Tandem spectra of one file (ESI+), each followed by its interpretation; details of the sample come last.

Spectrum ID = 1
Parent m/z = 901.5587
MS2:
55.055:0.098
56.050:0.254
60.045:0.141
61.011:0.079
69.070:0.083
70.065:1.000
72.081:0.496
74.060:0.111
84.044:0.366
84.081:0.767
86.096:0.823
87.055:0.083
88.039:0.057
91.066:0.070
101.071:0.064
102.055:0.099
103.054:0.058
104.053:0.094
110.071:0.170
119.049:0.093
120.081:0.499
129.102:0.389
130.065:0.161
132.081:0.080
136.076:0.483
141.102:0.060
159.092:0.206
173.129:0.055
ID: By mass alone: 173.129 C8H17N2O2+, 159.092 C10H11N2+, 141.102 C7H13N2O+, 136.076 C8H10NO+, 132.081 C9H10N+, 130.065 C9H8N+, 129.102 C6H13N2O+, 120.081 C8H10N+, 110.071 C5H8N3+, 103.054 C8H7+, 102.055 C4H8NO2+, 101.071 C4H9N2O+, 88.039 C3H6NO2+, 87.055 C3H7N2O+, 86.096 C5H12N+, 84.081 C5H10N+, 84.044 C4H6NO+, 74.060 C3H8NO+, 72.081 C4H10N+, 70.065 C4H8N+, 69.070 C5H9+, 60.045 C2H6NO+, 56.050 C3H6N+, 55.055 C4H7+. Often a marker: 159.092 (tryptophan immonium), 136.076 (tyrosine immonium), 130.065 (indole methylene); isomers are possible. It comes off at 298 s.

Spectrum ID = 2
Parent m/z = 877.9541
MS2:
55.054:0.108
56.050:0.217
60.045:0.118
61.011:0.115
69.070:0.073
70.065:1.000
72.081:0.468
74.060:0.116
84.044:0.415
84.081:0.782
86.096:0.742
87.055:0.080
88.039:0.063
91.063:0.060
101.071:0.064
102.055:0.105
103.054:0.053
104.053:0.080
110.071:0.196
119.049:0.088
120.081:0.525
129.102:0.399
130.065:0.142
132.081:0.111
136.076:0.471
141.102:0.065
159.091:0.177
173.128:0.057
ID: By mass alone: 173.128 C8H17N2O2+, 159.091 C10H11N2+, 141.102 C7H13N2O+, 136.076 C8H10NO+, 132.081 C9H10N+, 130.065 C9H8N+, 129.102 C6H13N2O+, 120.081 C8H10N+, 110.071 C5H8N3+, 103.054 C8H7+, 102.055 C4H8NO2+, 101.071 C4H9N2O+, 88.039 C3H6NO2+, 87.055 C3H7N2O+, 86.096 C5H12N+, 84.081 C5H10N+, 84.044 C4H6NO+, 74.060 C3H8NO+, 72.081 C4H10N+, 70.065 C4H8N+, 69.070 C5H9+, 60.045 C2H6NO+, 56.050 C3H6N+, 55.054 C4H7+. Often a marker: 159.091 (tryptophan immonium), 136.076 (tyrosine immonium), 120.081 (phenylalanine immonium); isomers are possible. It comes off at 296 s.

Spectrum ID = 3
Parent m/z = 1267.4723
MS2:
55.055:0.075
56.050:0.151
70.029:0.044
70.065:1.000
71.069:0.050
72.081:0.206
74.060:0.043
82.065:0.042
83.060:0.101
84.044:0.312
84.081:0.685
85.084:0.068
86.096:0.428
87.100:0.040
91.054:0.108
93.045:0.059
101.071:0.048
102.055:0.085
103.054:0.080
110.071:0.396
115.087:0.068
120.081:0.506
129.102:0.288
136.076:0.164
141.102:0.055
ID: By mass alone: 141.102 C7H13N2O+, 136.076 C8H10NO+, 129.102 C6H13N2O+, 120.081 C8H10N+, 115.087 C5H11N2O+, 110.071 C5H8N3+, 103.054 C8H7+, 102.055 C4H8NO2+, 93.045 C5H5N2+, 91.054 C7H7+, 86.096 C5H12N+, 84.081 C5H10N+, 84.044 C4H6NO+, 83.060 C4H7N2+, 72.081 C4H10N+, 70.065 C4H8N+, 56.050 C3H6N+, 55.055 C4H7+. Often a marker: 136.076 (tyrosine immonium), 120.081 (phenylalanine immonium), 110.071 (histidine immonium); isomers are possible. It comes off at 296 s.

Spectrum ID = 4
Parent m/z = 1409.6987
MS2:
55.054:0.067 "C4H7+"
56.050:0.161 "C3H6N+"
69.070:0.068 "C5H9+"
70.065:1.000 "C4H8N+"
71.068:0.056
72.081:0.244 "C4H10N+"
74.060:0.050 "C3H8NO+"
83.060:0.064 "C4H7N2+"
84.044:0.327 "C4H6NO+"
84.081:0.942 "C5H10N+"
85.084:0.064
86.096:0.592 "C5H12N+"
91.054:0.086 "C7H7+"
93.045:0.066 "C5H5N2+"
95.060:0.048 "C5H7N2+"
101.071:0.088 "C4H9N2O+"
102.055:0.087 "C4H8NO2+"
103.054:0.064 "C8H7+"
110.071:0.519 "C5H8N3+"
112.087:0.046 "C5H10N3+"
115.087:0.046 "C5H11N2O+"
120.081:0.515 "C8H10N+"
129.102:0.334 "C6H13N2O+"
136.076:0.166 "C8H10NO+"
ID: Ion formula probably C74H94N14NaO13+. This ion alone may not settle the call. Confidence 0.52. It comes off at 297 s.

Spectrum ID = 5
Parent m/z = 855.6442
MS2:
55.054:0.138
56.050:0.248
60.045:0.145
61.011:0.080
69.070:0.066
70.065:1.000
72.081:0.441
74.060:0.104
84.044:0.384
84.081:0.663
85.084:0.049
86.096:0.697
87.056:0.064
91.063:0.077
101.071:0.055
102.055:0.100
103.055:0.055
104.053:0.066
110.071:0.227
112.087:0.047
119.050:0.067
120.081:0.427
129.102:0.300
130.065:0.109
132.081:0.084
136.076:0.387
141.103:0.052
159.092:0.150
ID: By mass alone: 159.092 C10H11N2+, 141.103 C7H13N2O+, 136.076 C8H10NO+, 132.081 C9H10N+, 130.065 C9H8N+, 129.102 C6H13N2O+, 120.081 C8H10N+, 110.071 C5H8N3+, 103.055 C8H7+, 102.055 C4H8NO2+, 101.071 C4H9N2O+, 87.056 C3H7N2O+, 86.096 C5H12N+, 84.081 C5H10N+, 84.044 C4H6NO+, 74.060 C3H8NO+, 72.081 C4H10N+, 70.065 C4H8N+, 69.070 C5H9+, 60.045 C2H6NO+, 56.050 C3H6N+, 55.054 C4H7+. Often a marker: 136.076 (tyrosine immonium), 120.081 (phenylalanine immonium), 110.071 (histidine immonium); isomers are possible. It comes off at 298 s.

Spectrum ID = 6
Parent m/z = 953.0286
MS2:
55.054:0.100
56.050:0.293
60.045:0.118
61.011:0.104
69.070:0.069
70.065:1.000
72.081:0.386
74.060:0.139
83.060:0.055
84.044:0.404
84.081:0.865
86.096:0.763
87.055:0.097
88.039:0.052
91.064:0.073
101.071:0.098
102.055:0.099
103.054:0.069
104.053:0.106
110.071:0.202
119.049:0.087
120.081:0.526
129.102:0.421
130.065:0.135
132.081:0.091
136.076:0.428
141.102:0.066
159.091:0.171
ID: By mass alone: 159.091 C10H11N2+, 141.102 C7H13N2O+, 136.076 C8H10NO+, 132.081 C9H10N+, 130.065 C9H8N+, 129.102 C6H13N2O+, 120.081 C8H10N+, 110.071 C5H8N3+, 103.054 C8H7+, 102.055 C4H8NO2+, 101.071 C4H9N2O+, 88.039 C3H6NO2+, 87.055 C3H7N2O+, 86.096 C5H12N+, 84.081 C5H10N+, 84.044 C4H6NO+, 83.060 C4H7N2+, 74.060 C3H8NO+, 72.081 C4H10N+, 70.065 C4H8N+, 69.070 C5H9+, 60.045 C2H6NO+, 56.050 C3H6N+, 55.054 C4H7+. Often a marker: 159.091 (tryptophan immonium), 136.076 (tyrosine immonium), 120.081 (phenylalanine immonium); isomers are possible. It comes off at 298 s.

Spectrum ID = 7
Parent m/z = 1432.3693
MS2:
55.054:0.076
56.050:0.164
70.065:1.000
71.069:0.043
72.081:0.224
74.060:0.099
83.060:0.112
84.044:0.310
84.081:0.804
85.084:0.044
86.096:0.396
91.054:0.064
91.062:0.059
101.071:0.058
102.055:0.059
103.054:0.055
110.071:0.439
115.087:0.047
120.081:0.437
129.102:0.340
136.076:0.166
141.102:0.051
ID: By mass alone: 141.102 C7H13N2O+, 136.076 C8H10NO+, 129.102 C6H13N2O+, 120.081 C8H10N+, 110.071 C5H8N3+, 103.054 C8H7+, 102.055 C4H8NO2+, 101.071 C4H9N2O+, 91.054 C7H7+, 86.096 C5H12N+, 84.081 C5H10N+, 84.044 C4H6NO+, 83.060 C4H7N2+, 74.060 C3H8NO+, 72.081 C4H10N+, 70.065 C4H8N+, 56.050 C3H6N+, 55.054 C4H7+. Often a marker: 136.076 (tyrosine immonium), 120.081 (phenylalanine immonium), 110.071 (histidine immonium); isomers are possible. It comes off at 296 s.

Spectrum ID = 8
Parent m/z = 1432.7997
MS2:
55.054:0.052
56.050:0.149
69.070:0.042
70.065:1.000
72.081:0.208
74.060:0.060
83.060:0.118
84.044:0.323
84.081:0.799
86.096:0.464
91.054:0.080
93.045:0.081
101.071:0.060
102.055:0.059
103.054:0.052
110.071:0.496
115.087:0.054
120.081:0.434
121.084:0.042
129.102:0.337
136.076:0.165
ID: By mass alone: 136.076 C8H10NO+, 129.102 C6H13N2O+, 120.081 C8H10N+, 115.087 C5H11N2O+, 110.071 C5H8N3+, 103.054 C8H7+, 102.055 C4H8NO2+, 101.071 C4H9N2O+, 93.045 C5H5N2+, 91.054 C7H7+, 86.096 C5H12N+, 84.081 C5H10N+, 84.044 C4H6NO+, 83.060 C4H7N2+, 74.060 C3H8NO+, 72.081 C4H10N+, 70.065 C4H8N+, 56.050 C3H6N+, 55.054 C4H7+. Often a marker: 136.076 (tyrosine immonium), 120.081 (phenylalanine immonium), 110.071 (histidine immonium); isomers are possible. It comes off at 298 s.

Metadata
Organism or sample type: Mus musculus
Mass spectrometer: Q Exactive
Extract: 70% methanol
Material: ileum
Study: BAAT knockout mouse metabolome
MassIVE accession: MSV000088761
